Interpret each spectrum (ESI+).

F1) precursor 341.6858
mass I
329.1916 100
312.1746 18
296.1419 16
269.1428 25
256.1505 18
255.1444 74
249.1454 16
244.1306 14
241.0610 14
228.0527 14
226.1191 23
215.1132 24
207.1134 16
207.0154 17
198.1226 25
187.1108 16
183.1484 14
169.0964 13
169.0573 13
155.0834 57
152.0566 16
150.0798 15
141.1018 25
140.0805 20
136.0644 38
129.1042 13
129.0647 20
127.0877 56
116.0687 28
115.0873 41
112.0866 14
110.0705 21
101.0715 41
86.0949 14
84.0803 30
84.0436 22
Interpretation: Low-mass fragments fit 115.0873 C5H11N2O+, 112.0866 C5H10N3+, 110.0705 C5H8N3+, 101.0715 C4H9N2O+, 84.0803 C5H10N+, 84.0436 C4H6NO+. Often a marker: 110.0705 (histidine immonium), 84.0803 (lysine or pipecolate immonium), 84.0436 (glutamate or glutamine fragment); isomers are possible. RT = 1.0 min

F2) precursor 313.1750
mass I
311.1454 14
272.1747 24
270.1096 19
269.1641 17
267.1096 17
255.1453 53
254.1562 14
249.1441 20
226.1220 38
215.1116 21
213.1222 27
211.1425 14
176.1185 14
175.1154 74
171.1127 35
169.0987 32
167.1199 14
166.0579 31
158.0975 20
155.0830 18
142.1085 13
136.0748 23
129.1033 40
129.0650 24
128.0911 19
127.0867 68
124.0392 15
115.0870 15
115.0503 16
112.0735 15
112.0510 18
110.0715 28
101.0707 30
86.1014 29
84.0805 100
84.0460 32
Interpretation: Low-mass fragments fit 142.1085 C5H12N5+, 129.0650 C5H9N2O2+, 115.0870 C5H11N2O+, 115.0503 C4H7N2O2+, 101.0707 C4H9N2O+, 84.0805 C5H10N+. Often a marker: 84.0805 (lysine or pipecolate immonium); isomers are possible. RT = 1.0 min

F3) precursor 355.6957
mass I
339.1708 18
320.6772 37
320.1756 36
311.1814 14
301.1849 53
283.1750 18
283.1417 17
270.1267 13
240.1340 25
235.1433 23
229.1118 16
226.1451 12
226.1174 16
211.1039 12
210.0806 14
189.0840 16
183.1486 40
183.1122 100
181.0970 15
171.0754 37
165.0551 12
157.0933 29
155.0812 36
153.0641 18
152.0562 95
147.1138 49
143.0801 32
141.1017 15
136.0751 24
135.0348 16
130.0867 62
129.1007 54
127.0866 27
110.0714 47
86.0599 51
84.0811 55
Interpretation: Low-mass fragments fit 130.0867 C6H12NO2+, 86.0599 C4H8NO+, 84.0811 C5H10N+. Often a marker: 84.0811 (lysine or pipecolate immonium); isomers are possible. RT = 1.0 min

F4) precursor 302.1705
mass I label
190.0887 5
189.0878 100 C7H13N2O4+
152.0744 5
143.1180 7 C7H15N2O+
129.1026 7 C6H13N2O+
86.0962 17 C5H12N+
86.0599 31 C4H8NO+
84.0806 6 C5H10N+
Interpretation: C13H24N3O5+; most likely C13H23N3O5 as [M+H]+. No structure assigned. This scan alone may not settle the call. Estimated probability 0.77. RT = 1.0 min

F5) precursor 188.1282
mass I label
175.0478 6
170.0791 8
169.0206 8
162.0392 6
152.0777 5
145.9385 5
143.1252 9
142.1224 100 C8H16NO+ (CH2O2 lost)
140.0692 5
136.9494 7
135.0591 8
134.9958 8
128.9512 13
126.0557 5 C6H8NO2+ (C3H10O lost)
124.1105 8
124.0383 9
118.9476 9
117.9308 7
113.9642 5
110.0706 7
106.0660 7 C7H8N+ (C2H10O3 lost)
101.0763 7
100.9308 7
100.0757 30 C5H10NO+ (C4H8O2 lost)
98.0988 5
97.9690 5
94.0642 6 C6H8N+ (C3H10O3 lost)
89.9415 5
87.0631 6
86.0607 78 C4H8NO+
84.0806 36 C5H10N+
83.0704 6
83.0463 7
82.0634 14
78.0343 6 C5H4N+
76.0376 6
Interpretation: C9H18NO3+; most likely C9H17NO3 as [M+H]+. No structure assigned. Likely class: Carboxylic acids and derivatives. Estimated probability 0.82. RT = 1.0 min

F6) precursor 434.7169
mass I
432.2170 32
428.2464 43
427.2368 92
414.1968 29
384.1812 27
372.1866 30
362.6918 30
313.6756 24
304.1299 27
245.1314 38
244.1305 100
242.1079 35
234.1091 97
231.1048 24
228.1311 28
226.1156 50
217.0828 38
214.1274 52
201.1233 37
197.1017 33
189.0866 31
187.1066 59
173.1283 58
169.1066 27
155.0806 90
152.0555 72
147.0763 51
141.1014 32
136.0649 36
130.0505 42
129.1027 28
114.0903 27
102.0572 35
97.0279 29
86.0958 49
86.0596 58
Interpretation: Low-mass fragments fit 147.0763 C5H11N2O3+, 130.0505 C5H8NO3+, 129.1027 C6H13N2O+, 86.0958 C5H12N+, 86.0596 C4H8NO+. Often a marker: 86.0958 (leucine or isoleucine immonium); isomers are possible. RT = 1.0 min

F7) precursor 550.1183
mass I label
530.2573 4
506.2195 4
437.6823 6
424.2346 5
409.1968 5
377.1000 4
338.1392 4
272.0739 5
231.0988 7
217.1198 6
197.1031 4
176.1035 4 C6H14N3O3+
157.0592 4
156.0315 4
155.1183 5 C8H15N2O+
145.0570 4
139.0588 5
130.0898 5
129.1013 7 C6H13N2O+
113.0496 8
112.0506 100 C4H6N3O+
97.0280 25 C5H5O2+
86.0590 10
84.0807 11 C5H10N+
84.0466 6
Interpretation: Best ion formula, uncertain: C18H25N5O13P+. Estimated probability 0.56. RT = 1.0 min.
Possible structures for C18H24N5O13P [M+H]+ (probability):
  Nc1ccn(C2OC(CO)C(OP(=O)(O)OCC3OC(n4ccc(=O)[nH]c4=O)C(O)C3O)C2O)c(=O)n1 0.23
  Nc1ccn(C2OC(COP(=O)(O)OC3C(CO)OC(n4ccc(=O)[nH]c4=O)C3O)C(O)C2O)c(=O)n1 0.15
  Nc1ccn(C2OC(COP(=O)(O)OC3C(O)C(CO)OC3n3ccc(=O)[nH]c3=O)C(O)C2O)c(=O)n1 0.07
  Nc1ccn(C2OC(CO)C(OP(=O)(O)C(O)C3OC(n4ccc(=O)[nH]c4=O)C(O)C3O)C2O)c(=O)n1 0.03
  Nc1ccn(C2OC(CO)C(C(OP(=O)(O)O)C3OC(n4ccc(=O)[nH]c4=O)C(O)C3O)C2O)c(=O)n1 0.03
  none of these 0.49

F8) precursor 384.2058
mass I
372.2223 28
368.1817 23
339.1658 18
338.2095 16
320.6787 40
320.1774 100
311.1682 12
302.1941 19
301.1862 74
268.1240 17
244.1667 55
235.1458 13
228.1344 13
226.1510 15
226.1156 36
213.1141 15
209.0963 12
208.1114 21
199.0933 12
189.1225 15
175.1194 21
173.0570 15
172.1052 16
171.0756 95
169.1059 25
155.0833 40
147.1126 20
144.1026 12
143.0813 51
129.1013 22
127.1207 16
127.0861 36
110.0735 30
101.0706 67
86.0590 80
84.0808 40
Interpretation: Low-mass fragments fit 171.0756 C7H11N2O3+, 147.1126 C6H15N2O2+, 144.1026 C7H14NO2+, 143.0813 C6H11N2O2+, 101.0706 C4H9N2O+, 84.0808 C5H10N+. Often a marker: 84.0808 (lysine or pipecolate immonium); isomers are possible. RT = 1.0 min

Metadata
Species: Cutibacterium acnes
Acquired on: maXis
Preparation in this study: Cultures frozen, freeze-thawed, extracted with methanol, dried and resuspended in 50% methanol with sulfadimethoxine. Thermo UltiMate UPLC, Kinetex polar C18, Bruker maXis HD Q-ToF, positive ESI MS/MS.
This injection: strain: Propionibacterium acnes HL027PA1; extract: methanol; material: bacterial culture; time: 72 h anaerobic incubation; method: polar C18 reverse phase, positive ESI, maXis Q-ToF; medium: fecal culture medium with bile salts
Title: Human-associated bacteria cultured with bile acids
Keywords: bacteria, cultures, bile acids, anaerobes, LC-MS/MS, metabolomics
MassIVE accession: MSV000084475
